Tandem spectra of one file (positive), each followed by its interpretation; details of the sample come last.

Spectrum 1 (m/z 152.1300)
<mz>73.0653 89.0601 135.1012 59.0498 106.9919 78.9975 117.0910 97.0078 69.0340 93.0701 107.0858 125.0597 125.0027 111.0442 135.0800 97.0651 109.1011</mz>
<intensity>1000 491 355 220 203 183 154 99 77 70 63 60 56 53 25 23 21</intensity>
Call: By mass alone: 107.0858 C8H11+, 93.0701 C7H9+. RT = 427 s

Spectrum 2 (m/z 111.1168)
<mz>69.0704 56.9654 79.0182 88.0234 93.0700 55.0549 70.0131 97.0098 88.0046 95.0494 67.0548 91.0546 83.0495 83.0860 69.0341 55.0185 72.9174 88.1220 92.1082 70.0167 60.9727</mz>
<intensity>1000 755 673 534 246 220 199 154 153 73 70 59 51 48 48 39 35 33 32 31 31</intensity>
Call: Ion formula C8H15+; adduct and structure open. This scan alone may not settle the call. Much of the strong signal is not assigned to this ion. RT = 427 s

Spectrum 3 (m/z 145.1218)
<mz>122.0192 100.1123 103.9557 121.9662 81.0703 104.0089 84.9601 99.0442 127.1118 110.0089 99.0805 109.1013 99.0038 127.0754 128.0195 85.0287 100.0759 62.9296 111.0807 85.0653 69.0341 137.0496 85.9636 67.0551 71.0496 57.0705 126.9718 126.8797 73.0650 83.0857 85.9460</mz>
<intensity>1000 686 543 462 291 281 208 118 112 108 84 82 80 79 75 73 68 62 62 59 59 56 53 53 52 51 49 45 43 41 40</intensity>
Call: C8H17O2+; most likely C8H16O2 as [M+H]+. No structure assigned. Much of the strong signal is not assigned to this ion. RT = 427 s

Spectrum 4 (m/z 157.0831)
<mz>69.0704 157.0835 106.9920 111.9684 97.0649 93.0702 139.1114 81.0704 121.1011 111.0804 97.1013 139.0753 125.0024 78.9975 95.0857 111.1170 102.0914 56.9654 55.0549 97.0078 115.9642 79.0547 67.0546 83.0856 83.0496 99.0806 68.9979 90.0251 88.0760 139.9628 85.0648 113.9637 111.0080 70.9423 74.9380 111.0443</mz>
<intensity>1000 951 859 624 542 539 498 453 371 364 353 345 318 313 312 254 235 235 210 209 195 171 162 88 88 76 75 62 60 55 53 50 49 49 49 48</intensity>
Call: Ion formula C6H14NaO3+; adduct and structure open. This ion alone may not settle the call. Much of the strong signal is not assigned to this ion. RT = 428 s

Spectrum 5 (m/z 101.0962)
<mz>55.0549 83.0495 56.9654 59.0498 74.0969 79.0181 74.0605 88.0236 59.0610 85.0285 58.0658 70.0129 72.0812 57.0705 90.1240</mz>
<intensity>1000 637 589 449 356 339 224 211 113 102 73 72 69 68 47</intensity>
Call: Ion formula probably C6H13O+. This scan alone may not settle the call. RT = 429 s

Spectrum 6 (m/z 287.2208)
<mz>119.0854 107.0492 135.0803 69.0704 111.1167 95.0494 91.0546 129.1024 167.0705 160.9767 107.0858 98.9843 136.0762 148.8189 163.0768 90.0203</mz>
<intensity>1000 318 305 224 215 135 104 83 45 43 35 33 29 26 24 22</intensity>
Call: Likely 2,2,4-Trimethyl-1,3-pentadienol diisobutyrate, CC(C)C(=O)OCC(C)(C)C(OC(=O)C(C)C)C(C)C (C16H30O4, [M+H]+). RT = 430 s.
Assigned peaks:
135.0803 = C9H11O+
119.0854 = C9H11+
111.1167 = C8H15+
107.0492 = C7H7O+
95.0494 = C6H7O+
91.0546 = C7H7+
69.0704 = C5H9+
Ranked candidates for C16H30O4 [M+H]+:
2,2,4-Trimethyl-1,3-pentadienol diisobutyrate, CC(C)C(=O)OCC(C)(C)C(OC(=O)C(C)C)C(C)C: 0.80
none of these: 0.20

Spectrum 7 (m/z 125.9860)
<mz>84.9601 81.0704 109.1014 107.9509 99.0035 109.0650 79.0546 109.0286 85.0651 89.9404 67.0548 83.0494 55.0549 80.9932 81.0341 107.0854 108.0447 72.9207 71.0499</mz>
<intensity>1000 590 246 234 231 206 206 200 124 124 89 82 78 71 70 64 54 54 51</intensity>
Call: No confident match or formula. RT = 430 s

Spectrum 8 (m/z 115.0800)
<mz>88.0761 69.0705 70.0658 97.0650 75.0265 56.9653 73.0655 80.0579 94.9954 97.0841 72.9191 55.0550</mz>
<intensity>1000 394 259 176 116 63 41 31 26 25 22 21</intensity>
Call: No confident match or formula. RT = 431 s

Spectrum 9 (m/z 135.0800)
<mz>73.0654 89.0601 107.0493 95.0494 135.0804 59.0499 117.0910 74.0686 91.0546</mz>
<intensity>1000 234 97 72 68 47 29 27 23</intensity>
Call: Ion formula C9H11O+; adduct and structure open. RT = 432 s

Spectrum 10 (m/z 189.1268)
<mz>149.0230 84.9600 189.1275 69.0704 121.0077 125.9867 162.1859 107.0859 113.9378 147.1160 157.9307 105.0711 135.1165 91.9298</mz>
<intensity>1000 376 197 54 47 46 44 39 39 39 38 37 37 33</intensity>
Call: Ion formula C13H17O+; adduct and structure open. This ion alone may not settle the call. Much of the strong signal is not assigned to this ion. RT = 433 s

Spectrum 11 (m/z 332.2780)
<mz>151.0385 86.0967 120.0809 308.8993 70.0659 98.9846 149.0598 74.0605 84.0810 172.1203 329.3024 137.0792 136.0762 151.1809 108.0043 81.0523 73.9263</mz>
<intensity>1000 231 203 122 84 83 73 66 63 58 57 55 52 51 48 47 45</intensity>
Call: Ion formula probably C18H38NO4+. RT = 434 s

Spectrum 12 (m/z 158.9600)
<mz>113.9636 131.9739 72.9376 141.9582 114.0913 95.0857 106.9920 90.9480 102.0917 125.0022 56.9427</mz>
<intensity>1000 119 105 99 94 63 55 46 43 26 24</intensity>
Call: Likely inorganic or metal-containing ion. RT = 434 s

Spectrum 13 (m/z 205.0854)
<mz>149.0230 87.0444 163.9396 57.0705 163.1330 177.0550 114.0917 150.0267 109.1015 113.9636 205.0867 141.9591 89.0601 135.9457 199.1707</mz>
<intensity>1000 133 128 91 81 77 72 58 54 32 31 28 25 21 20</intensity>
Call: [M+H-H2O]+ of C12H14O4; best candidate, uncertain: Monobutyl phthalate, CCCCOC(=O)c1ccccc1C(=O)O. RT = 436 s.
Assigned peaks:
205.0867 = C12H13O3+ (precursor)
177.0550 = C10H9O3+ loss of C2H4
149.0230 = C8H5O3+ loss of C4H8
87.0444 = C4H7O2+
57.0705 = C4H9+
Ranked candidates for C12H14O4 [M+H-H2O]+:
Monobutyl phthalate, CCCCOC(=O)c1ccccc1C(=O)O: 0.63
none of these: 0.37

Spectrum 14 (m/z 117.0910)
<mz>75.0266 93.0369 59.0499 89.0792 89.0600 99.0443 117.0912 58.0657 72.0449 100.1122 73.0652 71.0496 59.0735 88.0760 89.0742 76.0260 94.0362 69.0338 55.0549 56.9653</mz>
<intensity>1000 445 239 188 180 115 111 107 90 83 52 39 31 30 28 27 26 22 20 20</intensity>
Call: C6H13O2+; most likely C6H12O2 as [M+H]+. No structure assigned. Much of the strong signal is not assigned to this ion. RT = 437 s

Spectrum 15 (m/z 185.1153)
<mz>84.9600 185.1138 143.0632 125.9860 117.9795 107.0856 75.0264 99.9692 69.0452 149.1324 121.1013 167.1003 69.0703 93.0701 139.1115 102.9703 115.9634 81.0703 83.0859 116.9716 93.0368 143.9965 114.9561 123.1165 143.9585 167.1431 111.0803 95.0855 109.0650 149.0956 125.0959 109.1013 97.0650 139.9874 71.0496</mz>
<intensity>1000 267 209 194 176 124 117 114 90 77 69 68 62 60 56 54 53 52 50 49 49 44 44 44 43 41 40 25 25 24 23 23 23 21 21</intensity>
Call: By mass alone: 107.0856 C8H11+. RT = 440 s

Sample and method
Organisms in the study include: Bacteria, Fungi
Acquired on: Q Exactive Plus
Preparation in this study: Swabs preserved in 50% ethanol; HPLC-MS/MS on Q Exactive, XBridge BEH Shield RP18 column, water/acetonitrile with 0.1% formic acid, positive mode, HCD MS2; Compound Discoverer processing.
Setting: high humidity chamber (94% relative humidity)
Material: building material coupon swab
Dataset: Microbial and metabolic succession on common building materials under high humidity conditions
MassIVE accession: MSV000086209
